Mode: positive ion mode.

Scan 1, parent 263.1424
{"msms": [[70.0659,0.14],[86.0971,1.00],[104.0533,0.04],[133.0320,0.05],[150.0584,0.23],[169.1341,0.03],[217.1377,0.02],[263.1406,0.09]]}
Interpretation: Ion C11H23N2O3S+, likely [M+H]+ of C11H22N2O3S; structure open. RT = 63 s.
Chance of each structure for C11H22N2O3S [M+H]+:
- Leu-met, CSCCC(NC(=O)C(N)CC(C)C)C(=O)O, p=0.17
- H-Ile-Met-OH, CCC(C)C(N)C(=O)NC(CCSC)C(=O)O, p=0.07
- other, p=0.76

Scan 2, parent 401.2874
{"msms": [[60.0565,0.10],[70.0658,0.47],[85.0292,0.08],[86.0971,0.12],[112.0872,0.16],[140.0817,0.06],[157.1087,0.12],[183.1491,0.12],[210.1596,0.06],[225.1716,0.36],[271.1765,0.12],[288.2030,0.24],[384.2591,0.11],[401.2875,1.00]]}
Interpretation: Tentatively Arg-Ile-Ile, CCC(C)C(NC(=O)C(NC(=O)C(N)CCCN=C(N)N)C(C)CC)C(=O)O or a related isomer (C18H36N6O4, [M+H]+). RT = 112 s.
Chance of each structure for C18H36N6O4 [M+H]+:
- Arg-Ile-Ile, CCC(C)C(NC(=O)C(NC(=O)C(N)CCCN=C(N)N)C(C)CC)C(=O)O, p=0.10
- Arg-Leu-Leu, CC(C)CC(NC(=O)C(CC(C)C)NC(=O)C(N)CCCN=C(N)N)C(=O)O, p=0.05
- Arg-Leu-Ile, CCC(C)C(NC(=O)C(CC(C)C)NC(=O)C(N)CCCN=C(N)N)C(=O)O, p=0.04
- other, p=0.81

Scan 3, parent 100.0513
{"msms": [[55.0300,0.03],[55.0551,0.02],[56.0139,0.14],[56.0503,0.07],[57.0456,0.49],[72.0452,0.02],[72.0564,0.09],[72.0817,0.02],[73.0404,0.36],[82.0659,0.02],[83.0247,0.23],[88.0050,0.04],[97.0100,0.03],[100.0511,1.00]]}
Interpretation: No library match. No formula scored well. Losses from the precursor: NH3 to 83.0247, HCN to 73.0404, CO to 72.0564, HNCO to 57.0456. RT = 186 s

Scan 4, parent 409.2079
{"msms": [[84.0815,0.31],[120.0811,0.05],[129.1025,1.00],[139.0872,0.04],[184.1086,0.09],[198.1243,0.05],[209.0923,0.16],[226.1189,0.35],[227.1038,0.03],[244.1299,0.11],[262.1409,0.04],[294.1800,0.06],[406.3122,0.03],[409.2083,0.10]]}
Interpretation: Fragment formulas: 226.1189 C10H16N3O3+, 209.0923 C10H13N2O3+, 129.1025 C6H13N2O+, 84.0815 C5H10N+. [M+H]+ of C19H28N4O6; probably Asp-Lys-Phe, NCCCCC(NC(=O)C(N)CC(=O)O)C(=O)NC(Cc1ccccc1)C(=O)O or a near isomer. Likely class: Polypeptides. RT = 140 s.
Chance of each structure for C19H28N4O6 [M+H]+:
- Asp-Lys-Phe, NCCCCC(NC(=O)C(N)CC(=O)O)C(=O)NC(Cc1ccccc1)C(=O)O, p=0.71
- other, p=0.29

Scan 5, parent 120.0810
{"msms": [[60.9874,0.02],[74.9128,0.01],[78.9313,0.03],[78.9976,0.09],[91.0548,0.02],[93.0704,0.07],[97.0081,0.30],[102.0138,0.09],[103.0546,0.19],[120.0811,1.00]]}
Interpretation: Fragment formulas: 103.0546 C8H7+, 93.0704 C7H9+, 91.0548 C7H7+. Ion formula C8H10N+; adduct and structure open. RT = 76 s

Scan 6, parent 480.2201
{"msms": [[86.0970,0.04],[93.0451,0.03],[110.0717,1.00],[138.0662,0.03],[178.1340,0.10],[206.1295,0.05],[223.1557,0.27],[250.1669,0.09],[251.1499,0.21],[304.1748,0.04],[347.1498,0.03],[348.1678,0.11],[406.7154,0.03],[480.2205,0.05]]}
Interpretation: Tentative composition C20H30N7O7+. RT = 116 s

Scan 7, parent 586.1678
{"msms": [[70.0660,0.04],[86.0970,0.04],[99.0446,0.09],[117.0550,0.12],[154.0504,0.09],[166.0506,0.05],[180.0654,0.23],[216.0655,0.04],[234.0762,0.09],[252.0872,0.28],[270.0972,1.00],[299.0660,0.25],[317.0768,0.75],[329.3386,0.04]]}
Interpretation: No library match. No formula scored well. Small ions: 154.0504 C7H8NO3+, 117.0550 C5H9O3+, 99.0446 C5H7O2+. RT = 153 s

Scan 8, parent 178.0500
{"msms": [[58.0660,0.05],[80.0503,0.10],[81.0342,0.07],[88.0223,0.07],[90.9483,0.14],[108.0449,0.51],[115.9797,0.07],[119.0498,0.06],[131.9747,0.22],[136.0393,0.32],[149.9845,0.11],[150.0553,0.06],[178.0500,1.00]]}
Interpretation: Ion formula C9H8NO3+; adduct and structure open. RT = 106 s.
Chance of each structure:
- N-Acetyl Mesalazine, CC(=O)Nc1ccc(O)c(C(=O)O)c1 as [M+H-H2O]+, p=0.30
- 4-(furan-2-ylmethylidene)-2-methyl-1,3-oxazol-5-one, CC1=NC(=Cc2ccco2)C(=O)O1 as [M+H]+, p=0.23
- 4-(furan-3-ylmethylidene)-2-methyl-1,3-oxazol-5-one, CC1=NC(=Cc2ccoc2)C(=O)O1 as [M+H]+, p=0.12
- other, p=0.35

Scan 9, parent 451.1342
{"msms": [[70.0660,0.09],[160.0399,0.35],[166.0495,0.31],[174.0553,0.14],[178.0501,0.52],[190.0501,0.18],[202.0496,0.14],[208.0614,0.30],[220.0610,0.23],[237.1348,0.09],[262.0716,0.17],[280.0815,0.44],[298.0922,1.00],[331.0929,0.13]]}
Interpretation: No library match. No formula scored well. RT = 118 s

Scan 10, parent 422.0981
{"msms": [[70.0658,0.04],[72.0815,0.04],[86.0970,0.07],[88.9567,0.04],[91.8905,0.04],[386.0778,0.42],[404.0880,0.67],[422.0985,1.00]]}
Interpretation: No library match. Formula candidates: C21H16N3O7+ (69% of fragment height). If right, neutral C21H15N3O7, [M+H]+. If C21H16N3O7+: fragment formulas: 404.0880 C21H14N3O6+, 386.0778 C21H12N3O5+. Losses from the precursor: H2O to 404.0880, 2 H2O to 386.0778. RT = 195 s

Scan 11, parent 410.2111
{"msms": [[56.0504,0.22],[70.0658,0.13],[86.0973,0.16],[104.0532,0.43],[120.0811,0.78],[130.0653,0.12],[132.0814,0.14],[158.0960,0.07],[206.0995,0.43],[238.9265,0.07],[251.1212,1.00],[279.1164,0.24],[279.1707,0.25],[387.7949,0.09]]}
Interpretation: Fragment formulas: 251.1212 C13H19N2OS+, 206.0995 C12H16NS+, 120.0811 C8H10N+. Ion C20H32N3O4S+, likely [M+H]+ of C20H31N3O4S; structure open. RT = 199 s.
Chance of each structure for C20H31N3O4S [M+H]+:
- Met-Phe-Leu, CSCCC(N)C(=O)NC(Cc1ccccc1)C(=O)NC(CC(C)C)C(=O)O, p=0.30
- Met-Phe-Ile, CCC(C)C(NC(=O)C(Cc1ccccc1)NC(=O)C(N)CCSC)C(=O)O, p=0.06
- other, p=0.64

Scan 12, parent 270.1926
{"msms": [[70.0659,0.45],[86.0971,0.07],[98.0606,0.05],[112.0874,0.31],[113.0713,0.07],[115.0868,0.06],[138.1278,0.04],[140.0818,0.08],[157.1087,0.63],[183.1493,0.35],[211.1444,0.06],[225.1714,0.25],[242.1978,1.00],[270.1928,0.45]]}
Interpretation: Peaks explained: 242.1978 C11H24N5O+, 157.1087 C6H13N4O+, 70.0659 C4H8N+. Tentative composition C12H24N5O2+. Likely class: Carboxylic acids and derivatives. RT = 113 s.
Chance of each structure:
- cyclo(L-Leu-Arg), CC(C)CC1NC(=O)C(CCCNC(=N)N)NC1=O as [M+H]+, p=0.08
- CCC(C)C(NC(=O)C(N)CCCN=C(N)N)C(=O)O as [M+H-H2O]+, p=0.05
- other, p=0.87

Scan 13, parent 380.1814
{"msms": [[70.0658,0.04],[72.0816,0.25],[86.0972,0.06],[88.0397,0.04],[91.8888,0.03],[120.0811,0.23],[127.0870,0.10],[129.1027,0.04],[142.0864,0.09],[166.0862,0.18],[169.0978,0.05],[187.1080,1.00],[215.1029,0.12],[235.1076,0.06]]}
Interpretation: [M+H]+ of C18H25N3O6; probably Asp-Val-Phe, CC(C)C(NC(=O)C(N)CC(=O)O)C(=O)NC(Cc1ccccc1)C(=O)O or a near isomer. RT = 152 s.
Chance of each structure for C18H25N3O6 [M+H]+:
- Asp-Val-Phe, CC(C)C(NC(=O)C(N)CC(=O)O)C(=O)NC(Cc1ccccc1)C(=O)O, p=0.70
- other, p=0.30

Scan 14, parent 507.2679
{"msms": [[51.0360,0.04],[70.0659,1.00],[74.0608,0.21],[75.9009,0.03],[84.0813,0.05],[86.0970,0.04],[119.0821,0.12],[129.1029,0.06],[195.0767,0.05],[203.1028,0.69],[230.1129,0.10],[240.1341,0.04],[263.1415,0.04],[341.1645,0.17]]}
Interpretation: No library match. No formula scored well. Small ions: 129.1029 C6H13N2O+, 119.0821 C4H11N2O2+, 84.0813 C5H10N+. RT = 123 s

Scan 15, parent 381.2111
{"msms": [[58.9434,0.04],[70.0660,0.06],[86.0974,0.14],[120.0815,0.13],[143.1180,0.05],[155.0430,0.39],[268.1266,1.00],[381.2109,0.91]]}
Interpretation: Peaks explained: 268.1266 C10H19N3NaO4+, 155.0430 C4H8N2NaO3+. Ion C16H30N4NaO5+, likely [M+Na]+ of C16H30N4O5; structure open. RT = 156 s

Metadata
Organism or sample type: Homo sapiens
Instrument: Q Exactive
Preparation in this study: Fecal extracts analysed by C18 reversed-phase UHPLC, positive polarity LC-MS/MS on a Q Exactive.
Sample metadata: method: C18 RP-UHPLC, positive LC-MS/MS, Q Exactive; time: day 03; material: feces
Study: SEED - Hyperbaric Follow-Up Nov 2020
Keywords: human, fecal
